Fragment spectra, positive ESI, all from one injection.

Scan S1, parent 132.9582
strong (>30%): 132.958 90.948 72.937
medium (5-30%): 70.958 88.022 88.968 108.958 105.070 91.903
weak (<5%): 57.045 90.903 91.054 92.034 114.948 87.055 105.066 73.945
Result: Reads as inorganic or metal-containing ion. Retention 38.5 min.

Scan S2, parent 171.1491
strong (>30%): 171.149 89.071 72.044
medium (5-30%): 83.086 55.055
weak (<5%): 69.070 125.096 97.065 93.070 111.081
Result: Ion C9H19N2O+, likely [M+H]+ of C9H18N2O; structure open. Retention 38.6 min.
Annotated peaks: m/z 171.149 C9H19N2O+ (precursor); m/z 89.071 C3H9N2O+; m/z 83.086 C6H11+; m/z 72.044 C3H6NO+; m/z 69.070 C5H9+; m/z 55.055 C4H7+
Chance of each structure for C9H18N2O [M+H]+: 0.28 3-Cyclohexyl-1,1-dimethylurea, CN(C)C(=O)NC1CCCCC1; 0.72 none of these

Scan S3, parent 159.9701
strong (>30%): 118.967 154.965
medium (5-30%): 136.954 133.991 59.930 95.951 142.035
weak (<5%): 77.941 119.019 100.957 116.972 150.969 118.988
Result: Reads as inorganic or metal-containing ion. Retention 38.6 min.

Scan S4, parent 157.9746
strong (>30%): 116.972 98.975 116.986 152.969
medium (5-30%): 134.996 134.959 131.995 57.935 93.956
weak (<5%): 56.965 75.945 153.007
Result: Reads as inorganic or metal-containing ion. The spectrum may be mixed. Retention 38.6 min.

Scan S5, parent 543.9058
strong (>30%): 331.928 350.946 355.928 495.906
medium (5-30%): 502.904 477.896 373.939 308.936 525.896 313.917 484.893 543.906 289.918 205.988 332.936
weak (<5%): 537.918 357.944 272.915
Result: Reads as inorganic or metal-containing ion. Retention 38.6 min.

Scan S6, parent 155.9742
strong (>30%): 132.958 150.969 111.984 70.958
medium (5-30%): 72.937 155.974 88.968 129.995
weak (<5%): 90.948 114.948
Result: Reads as inorganic or metal-containing ion. Retention 39.1 min.

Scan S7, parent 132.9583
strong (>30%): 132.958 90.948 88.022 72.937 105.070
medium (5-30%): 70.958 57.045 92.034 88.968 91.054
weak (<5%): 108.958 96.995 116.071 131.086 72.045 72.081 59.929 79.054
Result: Probably not a sample metabolite as such: iron adduct ion, FeC2H5O3+. Retention 39.1 min.

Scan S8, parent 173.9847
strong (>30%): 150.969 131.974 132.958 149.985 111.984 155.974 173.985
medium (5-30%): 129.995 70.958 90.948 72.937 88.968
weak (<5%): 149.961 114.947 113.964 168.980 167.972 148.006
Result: Reads as inorganic or metal-containing ion. Retention 39.1 min.

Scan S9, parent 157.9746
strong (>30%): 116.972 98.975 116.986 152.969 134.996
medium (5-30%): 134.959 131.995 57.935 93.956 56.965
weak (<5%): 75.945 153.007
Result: Reads as inorganic or metal-containing ion. The spectrum may be mixed. Retention 39.1 min.

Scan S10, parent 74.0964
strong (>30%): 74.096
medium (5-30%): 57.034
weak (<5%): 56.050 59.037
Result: Tentative composition C4H12N+. The spectrum may be mixed. Retention 39.2 min.

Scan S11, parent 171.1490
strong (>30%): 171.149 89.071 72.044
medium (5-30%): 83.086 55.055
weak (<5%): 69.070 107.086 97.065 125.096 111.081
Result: Ion C9H19N2O+, likely [M+H]+ of C9H18N2O; structure open. Retention 40.4 min.
Annotated peaks: m/z 171.149 C9H19N2O+ (precursor); m/z 89.071 C3H9N2O+; m/z 83.086 C6H11+; m/z 72.044 C3H6NO+; m/z 69.070 C5H9+; m/z 55.055 C4H7+
Chance of each structure for C9H18N2O [M+H]+: 0.28 3-Cyclohexyl-1,1-dimethylurea, CN(C)C(=O)NC1CCCCC1; 0.72 none of these

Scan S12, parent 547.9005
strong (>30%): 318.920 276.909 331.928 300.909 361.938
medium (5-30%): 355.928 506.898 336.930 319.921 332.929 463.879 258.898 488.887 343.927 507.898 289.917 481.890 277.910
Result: Reads as inorganic or metal-containing ion. Retention 42.3 min.

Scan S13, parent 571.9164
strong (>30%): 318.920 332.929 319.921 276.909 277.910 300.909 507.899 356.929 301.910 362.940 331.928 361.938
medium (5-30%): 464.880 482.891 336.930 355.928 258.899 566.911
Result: Reads as inorganic or metal-containing ion. Retention 42.6 min.

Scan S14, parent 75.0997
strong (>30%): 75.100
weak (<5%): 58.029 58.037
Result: Tentative composition C4H12N+. The selected precursor is its M+1 isotope peak. Retention 42.8 min.

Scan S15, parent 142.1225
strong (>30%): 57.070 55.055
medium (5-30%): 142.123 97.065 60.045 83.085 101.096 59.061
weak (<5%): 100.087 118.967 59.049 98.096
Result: Tentative composition C8H16NO+. Retention 43.3 min.
Annotated peaks: m/z 142.123 C8H16NO+ (precursor); m/z 101.096 C6H13O+; m/z 97.065 C6H9O+; m/z 83.085 C6H11+; m/z 60.045 C2H6NO+; m/z 57.070 C4H9+; m/z 55.055 C4H7+

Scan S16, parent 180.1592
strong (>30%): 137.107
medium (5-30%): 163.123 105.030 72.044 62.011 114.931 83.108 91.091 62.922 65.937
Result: No confident formula. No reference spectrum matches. Retention 44.1 min.

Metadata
Source: Mus musculus
MS platform: Thermo Exactive Plus Orbitrap
Sample: genotype: wild type; time: 9 h; material: bone marrow-derived macrophages; method: HILIC, positive mode; treatment: cystine starvation; chromatography: HILIC; XBridge BEH Amide (150 x 2.1mm, 2.5um)
Project: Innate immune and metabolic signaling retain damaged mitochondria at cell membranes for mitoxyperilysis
